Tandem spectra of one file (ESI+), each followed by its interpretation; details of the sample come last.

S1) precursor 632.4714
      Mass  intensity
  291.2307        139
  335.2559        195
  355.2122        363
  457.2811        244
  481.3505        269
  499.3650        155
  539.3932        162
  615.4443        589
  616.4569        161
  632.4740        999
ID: Neutral losses: NH3 to 615.4443. Fragments: 615.4443 C34H63O9+, 539.3932 C31H55O7+, 499.3650 C28H51O7+, 335.2559 C21H35O3+, 291.2307 C19H31O2+. Tentative composition C34H66NO9+. Confidence 0.59. RT = 28.7 min

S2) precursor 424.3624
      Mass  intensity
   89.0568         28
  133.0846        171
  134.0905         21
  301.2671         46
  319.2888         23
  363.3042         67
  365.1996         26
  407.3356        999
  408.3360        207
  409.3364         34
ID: Neutral losses: NH3 to 407.3356. [M+NH4]+ of C22H46O6; a weak lead is Laureth-5, CCCCCCCCCCCCOCCOCCOCCOCCOCCO or something close to it. Class: Organooxygen compounds. Confidence 0.66. RT = 27.4 min.
Possible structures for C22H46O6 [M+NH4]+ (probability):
Laureth-5, CCCCCCCCCCCCOCCOCCOCCOCCOCCO 0.66
CC(C)CCCCCCCCCOCCOCCOCCOCCOCCO 0.04
CCCCCC(C)CCCCCOCCOCCOCCOCCOCCO 0.03
CCCCCCC(C)CCCCOCCOCCOCCOCCOCCO 0.03
something else 0.24

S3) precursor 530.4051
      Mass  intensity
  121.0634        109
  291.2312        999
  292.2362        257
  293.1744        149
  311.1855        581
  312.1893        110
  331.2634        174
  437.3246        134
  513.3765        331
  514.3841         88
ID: Neutral losses: NH3 to 513.3765. Main product ions: 513.3765 C29H53O7+, 437.3246 C26H45O5+, 291.2312 C19H31O2+. Tentative composition C29H56NO7+. Confidence 0.78. RT = 28.2 min

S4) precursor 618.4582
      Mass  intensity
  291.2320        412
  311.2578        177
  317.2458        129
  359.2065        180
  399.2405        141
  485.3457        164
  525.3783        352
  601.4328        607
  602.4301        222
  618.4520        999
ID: Neutral losses: NH3 to 601.4328. Tentative composition C33H64NO9+. Confidence 0.82. RT = 27.7 min

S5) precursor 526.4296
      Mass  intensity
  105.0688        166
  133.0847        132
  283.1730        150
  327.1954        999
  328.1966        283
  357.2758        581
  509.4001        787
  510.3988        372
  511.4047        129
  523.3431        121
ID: Neutral losses: NH3 to 509.4001. Ranked ion formulas (unconfirmed): C34H56NO3+, score 0.30. RT = 27.7 min

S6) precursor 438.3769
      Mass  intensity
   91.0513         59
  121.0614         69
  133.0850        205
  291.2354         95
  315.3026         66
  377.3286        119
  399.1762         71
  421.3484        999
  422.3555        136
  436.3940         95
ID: Neutral losses: NH3 to 421.3484. RT = 29.1 min

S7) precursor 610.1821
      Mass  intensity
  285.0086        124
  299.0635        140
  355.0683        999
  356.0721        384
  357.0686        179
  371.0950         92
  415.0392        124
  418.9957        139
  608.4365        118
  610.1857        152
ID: Reads as siloxane background ion. A better scan would help confirm this. Confidence 0.92. RT = 29.0 min

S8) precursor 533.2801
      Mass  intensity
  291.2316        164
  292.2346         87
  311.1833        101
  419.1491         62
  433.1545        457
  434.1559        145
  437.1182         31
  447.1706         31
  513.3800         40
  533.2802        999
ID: Main product ions: 447.1706 C29H23N2O3+, 433.1545 C28H21N2O3+. Likely 2-Anilino-3-methyl-6-(dibutylamino)fluoran, CCCCN(CCCC)c1ccc2c(c1)Oc1cc(C)c(Nc3ccccc3)cc1C21OC(=O)c2ccccc21 or a close isomer (C35H36N2O3, [M+H]+). Confidence 0.82. RT = 28.5 min.
Possible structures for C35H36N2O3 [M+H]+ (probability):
2-Anilino-3-methyl-6-(dibutylamino)fluoran, CCCCN(CCCC)c1ccc2c(c1)Oc1cc(C)c(Nc3ccccc3)cc1C21OC(=O)c2ccccc21 0.42
something else 0.58

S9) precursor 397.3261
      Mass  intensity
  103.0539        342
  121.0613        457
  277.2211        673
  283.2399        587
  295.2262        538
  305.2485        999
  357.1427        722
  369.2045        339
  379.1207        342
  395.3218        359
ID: No confident match or formula. RT = 28.9 min

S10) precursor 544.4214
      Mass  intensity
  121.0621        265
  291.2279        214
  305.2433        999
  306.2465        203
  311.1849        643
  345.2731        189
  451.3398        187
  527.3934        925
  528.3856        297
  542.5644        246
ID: Neutral losses: NH3 to 527.3934. Assigned ions: 528.3856 C29H54NO7+, 527.3934 C30H55O7+. Tentative composition C30H58NO7+. RT = 29.1 min

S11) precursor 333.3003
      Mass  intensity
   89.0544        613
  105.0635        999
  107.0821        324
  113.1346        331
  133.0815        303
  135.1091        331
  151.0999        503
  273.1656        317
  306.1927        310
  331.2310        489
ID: Tentative composition C19H41O4+. Another ion of the same compound would help confirm this. Some main peaks are unassigned, so the spectrum may be mixed. RT = 28.0 min

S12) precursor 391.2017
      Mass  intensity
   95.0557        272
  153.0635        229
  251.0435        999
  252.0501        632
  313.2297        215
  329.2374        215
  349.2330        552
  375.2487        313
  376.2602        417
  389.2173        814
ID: Tentative composition C22H32O4P+. A better scan would help confirm this. Some main peaks are unassigned, so the spectrum may be mixed. RT = 29.5 min

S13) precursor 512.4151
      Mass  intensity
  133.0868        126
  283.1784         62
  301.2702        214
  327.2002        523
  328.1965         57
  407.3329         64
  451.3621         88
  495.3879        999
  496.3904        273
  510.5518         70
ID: Neutral losses: NH3 to 495.3879. Fragment formulas: 495.3879 C26H55O8+, 451.3621 C24H51O7+, 327.2002 C14H31O8+, 133.0868 C6H13O3+. [M+NH4]+ of C26H54O8; a weak lead is Dodecylheptaglycol, CCCCCCCCCCCCOCCOCCOCCOCCOCCOCCOCCO or something close to it. Confidence 0.58. RT = 27.2 min.
Possible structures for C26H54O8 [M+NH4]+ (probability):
Dodecylheptaglycol, CCCCCCCCCCCCOCCOCCOCCOCCOCCOCCOCCO 0.58
something else 0.42

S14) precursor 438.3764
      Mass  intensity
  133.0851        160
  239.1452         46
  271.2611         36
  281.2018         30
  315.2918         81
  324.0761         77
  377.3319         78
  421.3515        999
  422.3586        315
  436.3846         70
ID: Ranked ion formulas (unconfirmed): C27H52NOS+, score 0.09. RT = 27.9 min

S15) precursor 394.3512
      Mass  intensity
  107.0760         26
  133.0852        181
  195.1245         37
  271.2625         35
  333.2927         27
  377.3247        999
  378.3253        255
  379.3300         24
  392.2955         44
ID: Neutral losses: NH3 to 377.3247. Ranked ion formulas (unconfirmed): C25H48NS+, score 0.11. RT = 28.5 min

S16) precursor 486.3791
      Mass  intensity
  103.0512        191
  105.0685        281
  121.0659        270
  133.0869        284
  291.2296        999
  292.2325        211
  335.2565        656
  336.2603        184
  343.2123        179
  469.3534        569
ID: Neutral losses: NH3 to 469.3534. Tentative composition C27H52NO6+. Some main peaks are unassigned, so the spectrum may be mixed. RT = 28.4 min

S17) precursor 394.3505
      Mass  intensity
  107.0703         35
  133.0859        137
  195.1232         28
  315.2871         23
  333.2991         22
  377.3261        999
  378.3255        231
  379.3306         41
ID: Tentative composition C21H48NO5+. This spectrum alone may not be enough to confirm it. Confidence 0.58. RT = 27.9 min

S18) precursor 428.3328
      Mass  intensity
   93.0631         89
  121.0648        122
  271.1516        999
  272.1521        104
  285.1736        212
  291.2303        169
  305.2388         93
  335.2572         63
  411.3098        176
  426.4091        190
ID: Ion C24H46NO5+, likely [M+NH4]+ of C24H42O5; structure open. A better scan would help confirm this. Confidence 0.72. RT = 27.1 min

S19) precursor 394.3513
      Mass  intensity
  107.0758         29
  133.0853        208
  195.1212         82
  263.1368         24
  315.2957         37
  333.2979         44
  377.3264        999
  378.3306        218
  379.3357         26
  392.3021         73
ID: Tentative composition C21H48NO5+. This spectrum alone may not be enough to confirm it. Confidence 0.57. RT = 29.2 min

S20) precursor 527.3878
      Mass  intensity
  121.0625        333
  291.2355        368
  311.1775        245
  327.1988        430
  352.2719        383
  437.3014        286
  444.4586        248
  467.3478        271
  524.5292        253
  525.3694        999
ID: Tentative composition C30H55O7+. Another ion of the same compound would help confirm this. RT = 29.3 min

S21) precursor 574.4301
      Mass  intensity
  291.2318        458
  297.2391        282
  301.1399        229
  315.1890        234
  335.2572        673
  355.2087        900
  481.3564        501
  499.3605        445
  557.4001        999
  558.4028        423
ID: Neutral losses: NH3 to 557.4001. Fragment formulas: 557.4001 C31H57O8+, 291.2318 C19H31O2+. Tentative composition C31H60NO8+. Confidence 0.56. RT = 27.7 min

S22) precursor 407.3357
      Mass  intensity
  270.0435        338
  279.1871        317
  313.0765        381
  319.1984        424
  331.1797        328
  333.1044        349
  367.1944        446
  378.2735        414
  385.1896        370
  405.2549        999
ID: Tentative composition C22H47O6+. Another ion of the same compound would help confirm this. Some main peaks are unassigned, so the spectrum may be mixed. RT = 27.4 min

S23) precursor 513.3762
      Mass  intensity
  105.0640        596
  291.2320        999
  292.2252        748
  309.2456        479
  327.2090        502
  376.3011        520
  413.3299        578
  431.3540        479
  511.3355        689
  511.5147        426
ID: Tentative composition C29H53O7+. Another ion of the same compound would help confirm this. Some main peaks are unassigned, so the spectrum may be mixed. RT = 28.2 min

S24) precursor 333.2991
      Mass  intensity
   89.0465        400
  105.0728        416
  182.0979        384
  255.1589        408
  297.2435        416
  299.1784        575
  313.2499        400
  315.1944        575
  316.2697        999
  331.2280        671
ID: Neutral losses: NH3 to 316.2697. RT = 29.2 min

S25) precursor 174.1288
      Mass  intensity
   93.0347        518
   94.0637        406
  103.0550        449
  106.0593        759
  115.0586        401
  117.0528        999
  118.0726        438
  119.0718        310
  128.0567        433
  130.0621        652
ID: Tentative composition C12H16N+. A better scan would help confirm this. Some main peaks are unassigned, so the spectrum may be mixed. RT = 27.6 min

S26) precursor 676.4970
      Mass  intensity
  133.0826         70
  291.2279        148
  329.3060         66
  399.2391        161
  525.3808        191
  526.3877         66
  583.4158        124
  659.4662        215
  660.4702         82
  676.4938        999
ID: Neutral losses: NH3 to 659.4662. Fragments: 659.4662 C36H67O10+, 583.4158 C33H59O8+, 526.3877 C26H56NO9+, 291.2279 C19H31O2+. Tentative composition C36H70NO10+. Confidence 0.73. RT = 28.5 min

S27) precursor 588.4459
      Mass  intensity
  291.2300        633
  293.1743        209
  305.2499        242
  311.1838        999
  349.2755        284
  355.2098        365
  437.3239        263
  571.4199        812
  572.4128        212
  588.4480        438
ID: Neutral losses: NH3 to 571.4199. Fragment formulas: 571.4199 C32H59O8+, 311.1838 C17H27O5+, 291.2300 C19H31O2+. Tentative composition C32H62NO8+. Confidence 0.79. RT = 29.0 min

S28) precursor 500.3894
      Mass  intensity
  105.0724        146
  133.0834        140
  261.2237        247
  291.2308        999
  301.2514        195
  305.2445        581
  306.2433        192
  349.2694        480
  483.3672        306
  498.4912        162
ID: Tentative composition C28H54NO6+. Some main peaks are unassigned, so the spectrum may be mixed. RT = 29.4 min

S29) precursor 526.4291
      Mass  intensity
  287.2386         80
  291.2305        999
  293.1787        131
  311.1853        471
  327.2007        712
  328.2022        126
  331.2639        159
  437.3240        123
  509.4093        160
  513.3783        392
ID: Fragment formulas: 327.2007 C14H31O8+, 287.2386 C20H31O+. Tentative composition C27H60NO8+. Some main peaks are unassigned, so the spectrum may be mixed. RT = 28.3 min

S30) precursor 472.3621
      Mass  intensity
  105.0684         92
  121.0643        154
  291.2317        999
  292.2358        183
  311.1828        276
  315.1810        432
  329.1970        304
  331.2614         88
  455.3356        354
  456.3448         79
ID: Neutral losses: NH3 to 455.3356. Peaks explained: 455.3356 C26H47O6+, 329.1970 C17H29O6+, 315.1810 C16H27O6+, 121.0643 C8H9O+, 105.0684 C8H9+. Ion C26H50NO6+, likely [M+NH4]+ of C26H46O6; structure open. Some main peaks are unassigned, so the spectrum may be mixed. RT = 27.1 min

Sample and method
Organism: Bacteria (unidentified marine isolate)
Acquired on: micrOTOF-Q II
Material: bacterial culture extract
Method: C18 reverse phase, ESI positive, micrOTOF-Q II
Extract: ethyl acetate
Insecticidal activity class: C
Medium: A1 liquid medium
Dataset: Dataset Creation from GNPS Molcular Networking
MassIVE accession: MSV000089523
